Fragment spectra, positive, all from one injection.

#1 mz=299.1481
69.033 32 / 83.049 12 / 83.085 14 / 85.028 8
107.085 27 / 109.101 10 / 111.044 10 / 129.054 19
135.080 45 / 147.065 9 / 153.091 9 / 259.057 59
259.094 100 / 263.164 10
Best ion formula, uncertain: C15H23O6+. Much of the strong signal is not assigned to this ion. tR 3.4 min.

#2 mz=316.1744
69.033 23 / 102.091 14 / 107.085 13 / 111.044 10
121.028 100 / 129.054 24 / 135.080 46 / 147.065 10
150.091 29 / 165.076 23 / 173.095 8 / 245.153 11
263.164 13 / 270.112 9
Best ion formula, uncertain: C15H26NO6+. tR 3.4 min.
Peak formulas, by exact mass: 173.095 C12H13O+; 165.076 C6H13O5+; 150.091 C9H12NO+; 147.065 C6H11O4+; 135.080 C9H11O+; 129.054 C6H9O3+; 121.028 C7H5O2+; 111.044 C6H7O2+; 107.085 C8H11+; 102.091 C5H12NO+; 69.033 C4H5O+

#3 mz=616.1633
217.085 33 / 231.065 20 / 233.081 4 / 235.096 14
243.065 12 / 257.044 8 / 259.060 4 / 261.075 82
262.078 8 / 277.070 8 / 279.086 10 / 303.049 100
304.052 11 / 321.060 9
C29H30NO14+; most likely C29H26O14 as [M+NH4]+. No structure assigned. A better scan would help confirm this. tR 3.5 min.
Peak formulas, by exact mass: 321.060 C15H13O8+; 303.049 C15H11O7+; 279.086 C14H15O6+; 277.070 C14H13O6+; 261.075 C14H13O5+; 257.044 C14H9O5+; 243.065 C14H11O4+; 235.096 C13H15O4+; 231.065 C13H11O4+; 217.085 C13H13O3+

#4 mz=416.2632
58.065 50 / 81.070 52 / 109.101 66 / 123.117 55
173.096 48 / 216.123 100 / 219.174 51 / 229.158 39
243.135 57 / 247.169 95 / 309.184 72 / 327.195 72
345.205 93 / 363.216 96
Best ion formula, uncertain: C21H38NO7+. tR 3.5 min.
Peak formulas, by exact mass: 363.216 C21H31O5+; 345.205 C21H29O4+; 327.195 C21H27O3+; 219.174 C15H23O+; 216.123 C10H18NO4+; 173.096 C12H13O+; 123.117 C9H15+; 109.101 C8H13+; 81.070 C6H9+

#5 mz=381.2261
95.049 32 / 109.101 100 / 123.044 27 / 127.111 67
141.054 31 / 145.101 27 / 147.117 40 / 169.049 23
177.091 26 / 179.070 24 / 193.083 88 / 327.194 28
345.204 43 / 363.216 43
Best ion formula, uncertain: C21H33O6+. tR 3.4 min.
Peak formulas, by exact mass: 363.216 C21H31O5+; 345.204 C21H29O4+; 327.194 C21H27O3+; 179.070 C10H11O3+; 177.091 C11H13O2+; 169.049 C8H9O4+; 145.101 C11H13+; 141.054 C7H9O3+; 127.111 C8H15O+; 123.044 C7H7O2+; 109.101 C8H13+; 95.049 C6H7O+

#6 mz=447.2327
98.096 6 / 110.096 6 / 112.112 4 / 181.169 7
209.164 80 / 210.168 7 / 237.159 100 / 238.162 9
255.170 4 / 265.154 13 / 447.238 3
Candidate ion formulas, none certain: C20H35N2O9+ 0.68. Assuming C20H35N2O9+: fragments: 265.154 C14H21N2O3+, 255.170 C13H23N2O3+, 237.159 C13H21N2O2+, 209.164 C12H21N2O+, 181.169 C11H21N2+, 112.112 C7H14N+, 110.096 C7H12N+, 98.096 C6H12N+. tR 3.5 min.

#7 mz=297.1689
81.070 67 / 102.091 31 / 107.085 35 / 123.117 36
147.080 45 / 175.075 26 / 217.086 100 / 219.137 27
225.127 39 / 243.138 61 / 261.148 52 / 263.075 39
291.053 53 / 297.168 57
C16H25O5+; most likely C16H24O5 as [M+H]+. No structure assigned. tR 3.5 min.
Peak formulas, by exact mass: 297.168 precursor; 261.148 C16H21O3+; 243.138 C16H19O2+; 225.127 C16H17O+; 219.137 C14H19O2+; 217.086 C13H13O3+; 147.080 C10H11O+; 123.117 C9H15+; 107.085 C8H11+; 81.070 C6H9+

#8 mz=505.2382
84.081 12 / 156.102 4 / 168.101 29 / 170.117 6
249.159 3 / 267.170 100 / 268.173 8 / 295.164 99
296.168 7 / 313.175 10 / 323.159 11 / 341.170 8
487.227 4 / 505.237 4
Low-mass fragments fit 170.117 C9H16NO2+, 84.081 C5H10N+. Candidate ion formulas, none certain: C23H41N2O6S2+ 0.18. tR 3.5 min.

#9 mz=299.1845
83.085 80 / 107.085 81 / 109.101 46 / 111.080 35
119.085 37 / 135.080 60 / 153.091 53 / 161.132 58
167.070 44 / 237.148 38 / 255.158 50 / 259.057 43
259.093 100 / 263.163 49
Composition C16H27O5+; not identified further. tR 3.4 min.
Candidates for C16H26O5 [M+H]+, with the chance of each: Artemether, COC1OC2OC3(C)CCC4C(C)CCC(C1C)C24OO3 (0.06); CCC(C)C1OC2(C=CC1C)CC(O)CC(CC(=O)O)O2 (0.04); none of these (0.90)
Peak formulas, by exact mass: 263.163 C16H23O3+; 255.158 C14H23O4+; 237.148 C14H21O3+; 167.070 C9H11O3+; 161.132 C12H17+; 153.091 C9H13O2+; 135.080 C9H11O+; 119.085 C9H11+; 111.080 C7H11O+; 109.101 C8H13+; 107.085 C8H11+; 83.085 C6H11+

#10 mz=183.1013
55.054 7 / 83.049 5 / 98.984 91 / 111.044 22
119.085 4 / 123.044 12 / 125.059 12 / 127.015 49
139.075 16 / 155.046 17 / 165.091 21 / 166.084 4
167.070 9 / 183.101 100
Composition C10H15O3+; not identified further. tR 3.5 min.

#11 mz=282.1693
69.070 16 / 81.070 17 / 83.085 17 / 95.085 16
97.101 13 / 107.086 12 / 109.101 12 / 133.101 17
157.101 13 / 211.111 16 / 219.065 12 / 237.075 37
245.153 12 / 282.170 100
C15H24NO4+; most likely C15H20O4 as [M+NH4]+. No structure assigned. tR 3.4 min.
Peak formulas, by exact mass: 282.170 precursor; 211.111 C15H15O+; 157.101 C12H13+; 109.101 C8H13+; 107.086 C8H11+; 97.101 C7H13+; 95.085 C7H11+; 83.085 C6H11+; 81.070 C6H9+; 69.070 C5H9+

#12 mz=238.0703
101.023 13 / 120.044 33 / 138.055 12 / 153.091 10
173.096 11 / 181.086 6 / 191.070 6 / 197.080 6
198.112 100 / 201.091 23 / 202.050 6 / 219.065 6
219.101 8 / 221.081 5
C11H12NO5+; most likely C11H11NO5 as [M+H]+. No structure assigned. Much of the strong signal is not assigned to this ion. tR 3.2 min.

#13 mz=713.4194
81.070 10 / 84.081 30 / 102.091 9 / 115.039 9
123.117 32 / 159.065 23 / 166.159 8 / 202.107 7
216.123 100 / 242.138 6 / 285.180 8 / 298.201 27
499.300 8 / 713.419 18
Best ion formula, uncertain: C36H61N2O12+. tR 3.5 min.
Peak formulas, by exact mass: 713.419 precursor; 499.300 C25H43N2O8+; 298.201 C16H28NO4+; 285.180 C14H25N2O4+; 242.138 C12H20NO4+; 216.123 C10H18NO4+; 202.107 C9H16NO4+; 166.159 C11H20N+; 159.065 C7H11O4+; 123.117 C9H15+; 115.039 C5H7O3+; 102.091 C5H12NO+; 84.081 C5H10N+; 81.070 C6H9+

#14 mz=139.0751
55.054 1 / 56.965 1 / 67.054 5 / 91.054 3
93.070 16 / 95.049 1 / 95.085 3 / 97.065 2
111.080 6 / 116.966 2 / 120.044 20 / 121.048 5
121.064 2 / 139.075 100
Composition C8H11O2+; not identified further. tR 3.3 min.
Peak formulas, by exact mass: 139.075 precursor; 121.064 C8H9O+; 111.080 C7H11O+; 97.065 C6H9O+; 95.085 C7H11+; 95.049 C6H7O+; 93.070 C7H9+; 91.054 C7H7+; 67.054 C5H7+; 55.054 C4H7+

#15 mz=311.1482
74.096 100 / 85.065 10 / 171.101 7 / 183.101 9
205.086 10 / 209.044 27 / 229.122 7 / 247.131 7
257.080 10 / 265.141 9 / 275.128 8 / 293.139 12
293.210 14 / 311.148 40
Composition C16H23O6+; not identified further. Much of the strong signal is not assigned to this ion. tR 3.4 min.

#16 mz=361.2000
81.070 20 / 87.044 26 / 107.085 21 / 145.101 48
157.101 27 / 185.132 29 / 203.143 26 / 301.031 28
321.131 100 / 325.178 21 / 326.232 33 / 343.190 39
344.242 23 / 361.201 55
Composition C21H29O5+; not identified further. tR 3.3 min.
Peak formulas, by exact mass: 361.201 precursor; 343.190 C21H27O4+; 325.178 C21H25O3+; 203.143 C14H19O+; 185.132 C14H17+; 157.101 C12H13+; 145.101 C11H13+; 107.085 C8H11+; 87.044 C4H7O2+; 81.070 C6H9+

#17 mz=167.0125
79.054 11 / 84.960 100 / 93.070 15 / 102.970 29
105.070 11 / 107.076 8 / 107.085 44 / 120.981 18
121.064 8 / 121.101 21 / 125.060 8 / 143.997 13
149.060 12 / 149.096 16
Reads as inorganic or metal-containing ion. A better scan would help confirm this. tR 3.2 min.

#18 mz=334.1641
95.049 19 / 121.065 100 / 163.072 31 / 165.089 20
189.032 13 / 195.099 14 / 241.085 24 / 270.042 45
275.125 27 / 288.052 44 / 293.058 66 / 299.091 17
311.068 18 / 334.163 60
Best ion formula, uncertain: C18H24NO5+. A better scan would help confirm this. tR 3.3 min.

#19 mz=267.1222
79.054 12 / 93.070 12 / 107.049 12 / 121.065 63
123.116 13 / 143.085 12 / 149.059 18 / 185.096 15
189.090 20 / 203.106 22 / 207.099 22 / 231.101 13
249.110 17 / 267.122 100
C14H19O5+; most likely C14H18O5 as [M+H]+. No structure assigned. tR 3.3 min.
Peak formulas, by exact mass: 267.122 precursor; 231.101 C14H15O3+; 203.106 C13H15O2+; 189.090 C12H13O2+; 185.096 C13H13O+; 149.059 C9H9O2+; 143.085 C11H11+; 123.116 C9H15+; 121.065 C8H9O+; 107.049 C7H7O+; 93.070 C7H9+; 79.054 C6H7+

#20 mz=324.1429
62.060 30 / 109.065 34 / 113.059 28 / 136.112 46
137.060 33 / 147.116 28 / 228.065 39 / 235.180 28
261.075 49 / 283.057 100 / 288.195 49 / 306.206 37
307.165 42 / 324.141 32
Best ion formula, uncertain: C16H22NO6+. A better scan would help confirm this. tR 3.5 min.
Peak formulas, by exact mass: 324.141 precursor; 261.075 C14H13O5+; 228.065 C13H10NO3+; 137.060 C8H9O2+; 113.059 C6H9O2+; 109.065 C7H9O+

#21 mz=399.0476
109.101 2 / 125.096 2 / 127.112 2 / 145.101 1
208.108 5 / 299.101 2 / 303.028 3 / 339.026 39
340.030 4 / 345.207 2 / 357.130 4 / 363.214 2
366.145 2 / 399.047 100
Mass differences fit C2H4O2 to 339.026. Low-mass fragments fit 127.112 C8H15O+. Candidate ion formulas, none certain: C15H20BrN4O2S+ 0.17. tR 3.3 min.

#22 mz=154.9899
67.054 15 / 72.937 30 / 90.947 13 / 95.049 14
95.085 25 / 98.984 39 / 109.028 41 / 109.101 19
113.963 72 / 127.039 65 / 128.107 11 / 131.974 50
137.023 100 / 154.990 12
Probably not a sample metabolite as such: iron adduct ion, FeC4H7N2O+. tR 3.4 min.

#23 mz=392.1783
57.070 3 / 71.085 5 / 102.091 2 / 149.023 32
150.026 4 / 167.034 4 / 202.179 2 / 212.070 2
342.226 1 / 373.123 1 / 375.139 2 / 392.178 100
C17H27N3NaO6+; most likely C17H27N3O6 as [M+Na]+. No structure assigned. This ion alone may not settle the call. tR 3.2 min.
Peak formulas, by exact mass: 392.178 precursor; 212.070 C13H10NO2+; 202.179 C11H24NO2+; 167.034 C8H7O4+; 149.023 C8H5O3+; 102.091 C5H12NO+; 71.085 C5H11+; 57.070 C4H9+

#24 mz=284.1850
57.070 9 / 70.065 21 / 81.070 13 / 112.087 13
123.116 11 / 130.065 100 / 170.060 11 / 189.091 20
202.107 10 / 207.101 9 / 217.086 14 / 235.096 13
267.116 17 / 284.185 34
Best ion formula, uncertain: C15H26NO4+. tR 3.2 min.
Peak formulas, by exact mass: 284.185 precursor; 207.101 C12H15O3+; 202.107 C9H16NO4+; 189.091 C12H13O2+; 123.116 C9H15+; 81.070 C6H9+; 57.070 C4H9+

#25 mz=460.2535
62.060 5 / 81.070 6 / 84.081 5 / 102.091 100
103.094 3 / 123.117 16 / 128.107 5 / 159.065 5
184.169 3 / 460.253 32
Best ion formula, uncertain: C22H38NO9+. A better scan would help confirm this. tR 3.3 min.
Peak formulas, by exact mass: 460.253 precursor; 159.065 C7H11O4+; 128.107 C7H14NO+; 123.117 C9H15+; 102.091 C5H12NO+; 84.081 C5H10N+; 81.070 C6H9+; 62.060 C2H8NO+

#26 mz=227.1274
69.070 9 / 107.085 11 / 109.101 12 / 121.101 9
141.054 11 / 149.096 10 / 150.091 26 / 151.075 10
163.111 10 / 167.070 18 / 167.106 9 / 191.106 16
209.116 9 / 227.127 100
C12H19O4+; most likely C12H18O4 as [M+H]+. No structure assigned. tR 3.3 min.
Peak formulas, by exact mass: 227.127 precursor; 209.116 C12H17O3+; 191.106 C12H15O2+; 167.106 C10H15O2+; 167.070 C9H11O3+; 163.111 C11H15O+; 151.075 C9H11O2+; 149.096 C10H13O+; 141.054 C7H9O3+; 109.101 C8H13+; 107.085 C8H11+; 69.070 C5H9+

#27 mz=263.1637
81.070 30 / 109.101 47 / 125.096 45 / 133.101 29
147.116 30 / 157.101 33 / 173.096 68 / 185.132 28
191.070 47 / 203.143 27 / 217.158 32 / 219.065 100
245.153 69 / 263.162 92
Mass differences fit H2O to 245.153, CH2O2 to 217.158, C2H4O2 to 203.143. Low-mass fragments fit 157.101 C12H13+, 125.096 C8H13O+, 109.101 C8H13+, 81.070 C6H9+. tR 3.3 min.

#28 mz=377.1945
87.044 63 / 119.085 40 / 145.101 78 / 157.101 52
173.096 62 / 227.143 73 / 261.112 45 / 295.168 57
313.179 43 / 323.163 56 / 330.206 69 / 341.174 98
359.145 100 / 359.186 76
C21H29O6+; most likely C21H28O6 as [M+H]+. No structure assigned. tR 3.5 min.
Candidates for C21H28O6 [M+H]+, with the chance of each: CC12OC=C3CCC4C(C(=O)OC(CO1)C32)C(O)C=C1CC(O)CCC14C (0.11); CC12CCC(O)CC1=CCC1C(=O)OC3COC4(C)OC=C(CCC12)C34O (0.06); none of these (0.83)
Peak formulas, by exact mass: 359.186 C21H27O5+; 341.174 C21H25O4+; 323.163 C21H23O3+; 313.179 C20H25O3+; 295.168 C20H23O2+; 261.112 C15H17O4+; 227.143 C16H19O+; 173.096 C12H13O+; 157.101 C12H13+; 145.101 C11H13+; 119.085 C9H11+; 87.044 C4H7O2+

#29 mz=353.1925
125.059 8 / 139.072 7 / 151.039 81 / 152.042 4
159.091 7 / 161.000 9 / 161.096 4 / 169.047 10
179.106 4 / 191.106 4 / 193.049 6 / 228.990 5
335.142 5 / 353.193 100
Best ion formula, uncertain: C17H30NaO6+. This ion alone may not settle the call. tR 3.5 min.
Peak formulas, by exact mass: 353.193 precursor; 191.106 C12H15O2+; 179.106 C11H15O2+; 169.047 C6H10NaO4+; 161.096 C11H13O+; 151.039 C8H7O3+; 139.072 C6H12NaO2+; 125.059 C7H9O2+

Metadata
Organism: Alternaria
MS platform: Q Exactive
This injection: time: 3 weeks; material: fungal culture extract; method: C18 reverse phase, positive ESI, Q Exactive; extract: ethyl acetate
Dataset: Chemical and Genetic Fungal Diversity
MassIVE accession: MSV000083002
